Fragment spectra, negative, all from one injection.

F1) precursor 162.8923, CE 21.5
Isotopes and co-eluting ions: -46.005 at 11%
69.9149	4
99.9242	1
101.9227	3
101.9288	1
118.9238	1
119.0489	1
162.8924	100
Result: Reads as inorganic or metal-containing ion. RT 2308 s.

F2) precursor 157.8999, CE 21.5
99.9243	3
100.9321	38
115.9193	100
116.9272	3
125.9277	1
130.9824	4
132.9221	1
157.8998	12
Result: Reads as inorganic or metal-containing ion. RT 2307 s.

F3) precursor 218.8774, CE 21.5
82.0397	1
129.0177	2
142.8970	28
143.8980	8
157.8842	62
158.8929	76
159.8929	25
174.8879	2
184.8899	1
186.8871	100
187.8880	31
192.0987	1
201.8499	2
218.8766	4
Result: Reads as inorganic or metal-containing ion. RT 2310 s.

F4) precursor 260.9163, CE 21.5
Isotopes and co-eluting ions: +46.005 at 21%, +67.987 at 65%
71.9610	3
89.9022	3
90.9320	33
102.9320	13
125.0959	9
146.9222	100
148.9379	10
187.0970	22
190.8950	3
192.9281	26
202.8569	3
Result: Reads as inorganic or metal-containing ion. RT 2306 s.

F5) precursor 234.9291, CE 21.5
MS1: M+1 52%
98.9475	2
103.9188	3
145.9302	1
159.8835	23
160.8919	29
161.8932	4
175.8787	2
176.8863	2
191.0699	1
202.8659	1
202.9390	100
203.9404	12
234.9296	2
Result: Reads as inorganic or metal-containing ion. RT 2302 s.

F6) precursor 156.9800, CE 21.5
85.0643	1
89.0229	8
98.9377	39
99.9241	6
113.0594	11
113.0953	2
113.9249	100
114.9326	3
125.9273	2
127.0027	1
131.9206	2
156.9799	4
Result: Reads as inorganic or metal-containing ion. The spectrum may be mixed. RT 2308 s.

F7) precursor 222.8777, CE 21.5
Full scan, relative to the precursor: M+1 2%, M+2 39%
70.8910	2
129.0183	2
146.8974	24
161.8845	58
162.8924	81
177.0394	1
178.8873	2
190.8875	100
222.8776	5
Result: Reads as inorganic or metal-containing ion. RT 2308 s.

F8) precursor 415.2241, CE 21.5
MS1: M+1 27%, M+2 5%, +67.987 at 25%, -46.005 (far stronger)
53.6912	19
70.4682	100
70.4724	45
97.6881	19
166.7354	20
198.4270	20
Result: Tentative composition C23H31N2O5-. This ion alone may not settle the call. Much of the strong signal is not assigned to this ion. RT 2300 s.

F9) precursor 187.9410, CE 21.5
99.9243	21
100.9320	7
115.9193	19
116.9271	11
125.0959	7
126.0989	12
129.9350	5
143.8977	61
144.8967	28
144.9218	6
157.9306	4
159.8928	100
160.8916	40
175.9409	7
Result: Reads as inorganic or metal-containing ion. The spectrum may be mixed. RT 2301 s.

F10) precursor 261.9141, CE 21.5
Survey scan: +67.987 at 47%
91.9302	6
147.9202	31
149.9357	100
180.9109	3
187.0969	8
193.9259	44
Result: Reads as inorganic or metal-containing ion. RT 2306 s.

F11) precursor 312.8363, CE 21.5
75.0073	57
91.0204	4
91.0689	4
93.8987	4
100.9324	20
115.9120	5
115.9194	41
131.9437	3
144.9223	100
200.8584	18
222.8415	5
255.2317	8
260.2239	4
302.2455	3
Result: Reads as inorganic or metal-containing ion. RT 2309 s.

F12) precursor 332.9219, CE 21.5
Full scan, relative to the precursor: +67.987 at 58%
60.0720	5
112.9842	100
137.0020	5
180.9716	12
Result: Reads as inorganic or metal-containing ion. RT 2306 s.

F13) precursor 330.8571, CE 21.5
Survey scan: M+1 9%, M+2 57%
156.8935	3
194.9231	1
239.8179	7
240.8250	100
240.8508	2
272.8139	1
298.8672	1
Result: Reads as inorganic or metal-containing ion. This scan alone may not settle the call. RT 2310 s.

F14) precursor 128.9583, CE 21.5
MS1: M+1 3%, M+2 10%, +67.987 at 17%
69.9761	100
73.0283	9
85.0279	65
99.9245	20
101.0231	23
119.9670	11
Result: Reads as inorganic or metal-containing ion. This scan alone may not settle the call. RT 2304 s.

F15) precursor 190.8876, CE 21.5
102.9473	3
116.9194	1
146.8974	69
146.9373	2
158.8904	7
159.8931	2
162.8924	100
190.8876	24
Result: Reads as inorganic or metal-containing ion. RT 2310 s.

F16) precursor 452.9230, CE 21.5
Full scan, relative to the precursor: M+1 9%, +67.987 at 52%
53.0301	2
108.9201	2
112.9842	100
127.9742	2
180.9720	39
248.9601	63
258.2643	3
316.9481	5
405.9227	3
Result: Reads as inorganic or metal-containing ion. RT 2304 s.

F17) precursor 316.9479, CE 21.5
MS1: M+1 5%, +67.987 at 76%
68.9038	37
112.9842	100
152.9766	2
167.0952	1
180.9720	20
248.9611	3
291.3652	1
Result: Likely salt cluster ion: C5HO6F6Na2-. RT 2302 s.

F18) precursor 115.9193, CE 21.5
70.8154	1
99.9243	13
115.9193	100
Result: Reads as inorganic or metal-containing ion. This scan alone may not settle the call. RT 2307 s.

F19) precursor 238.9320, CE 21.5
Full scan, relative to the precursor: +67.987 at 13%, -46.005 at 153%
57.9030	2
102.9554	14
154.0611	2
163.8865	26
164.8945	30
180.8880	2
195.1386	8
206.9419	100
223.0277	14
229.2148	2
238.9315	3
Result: Reads as inorganic or metal-containing ion. RT 2305 s.

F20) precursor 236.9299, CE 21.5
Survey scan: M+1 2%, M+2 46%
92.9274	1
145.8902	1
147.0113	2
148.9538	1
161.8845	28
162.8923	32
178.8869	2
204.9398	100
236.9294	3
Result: Reads as inorganic or metal-containing ion. RT 2305 s.

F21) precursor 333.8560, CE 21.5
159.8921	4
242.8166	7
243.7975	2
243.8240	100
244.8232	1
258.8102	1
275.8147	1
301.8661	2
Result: Reads as inorganic or metal-containing ion. This scan alone may not settle the call. RT 2310 s.

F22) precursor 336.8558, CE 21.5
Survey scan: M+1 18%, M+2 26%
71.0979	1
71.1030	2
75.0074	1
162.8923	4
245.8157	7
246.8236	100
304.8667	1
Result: Reads as inorganic or metal-containing ion. RT 2309 s.

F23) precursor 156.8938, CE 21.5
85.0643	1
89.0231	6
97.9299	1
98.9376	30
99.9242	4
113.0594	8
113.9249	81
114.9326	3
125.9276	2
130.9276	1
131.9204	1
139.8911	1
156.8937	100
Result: Reads as inorganic or metal-containing ion. The spectrum may be mixed. RT 2307 s.

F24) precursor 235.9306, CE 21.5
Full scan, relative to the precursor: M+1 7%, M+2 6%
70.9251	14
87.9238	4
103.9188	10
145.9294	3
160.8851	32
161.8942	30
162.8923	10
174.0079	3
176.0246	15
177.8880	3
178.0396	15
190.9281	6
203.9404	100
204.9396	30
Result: Reads as inorganic or metal-containing ion. RT 2305 s.

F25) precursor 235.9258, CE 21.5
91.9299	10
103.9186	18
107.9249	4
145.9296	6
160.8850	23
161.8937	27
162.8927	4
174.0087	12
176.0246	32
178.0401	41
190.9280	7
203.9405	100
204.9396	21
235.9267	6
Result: Reads as inorganic or metal-containing ion. The spectrum may be mixed. RT 2307 s.

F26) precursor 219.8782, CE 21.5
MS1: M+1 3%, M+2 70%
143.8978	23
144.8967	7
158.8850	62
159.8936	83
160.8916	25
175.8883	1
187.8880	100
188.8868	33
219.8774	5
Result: Reads as inorganic or metal-containing ion. RT 2310 s.

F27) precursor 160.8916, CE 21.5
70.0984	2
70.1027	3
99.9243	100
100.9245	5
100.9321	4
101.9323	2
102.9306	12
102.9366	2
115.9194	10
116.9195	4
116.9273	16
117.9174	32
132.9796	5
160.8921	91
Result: Reads as inorganic or metal-containing ion. The spectrum may be mixed. RT 2309 s.

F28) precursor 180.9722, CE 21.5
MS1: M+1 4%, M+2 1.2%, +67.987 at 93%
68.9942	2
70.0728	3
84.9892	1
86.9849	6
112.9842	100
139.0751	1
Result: Reads as inorganic or metal-containing ion. RT 2305 s.

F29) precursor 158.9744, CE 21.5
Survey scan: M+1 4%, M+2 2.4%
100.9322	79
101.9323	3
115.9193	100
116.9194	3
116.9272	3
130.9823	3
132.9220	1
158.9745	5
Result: Reads as inorganic or metal-containing ion. RT 2310 s.

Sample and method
Organism: Solanum lycopersicum
MS platform: Thermo Q Exactive Plus Orbitrap
Strain: Moneymaker
Extract: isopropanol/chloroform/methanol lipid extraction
Treatment: control (no waterlogging)
Method: C30 reversed phase, negative mode
Material: roots
Run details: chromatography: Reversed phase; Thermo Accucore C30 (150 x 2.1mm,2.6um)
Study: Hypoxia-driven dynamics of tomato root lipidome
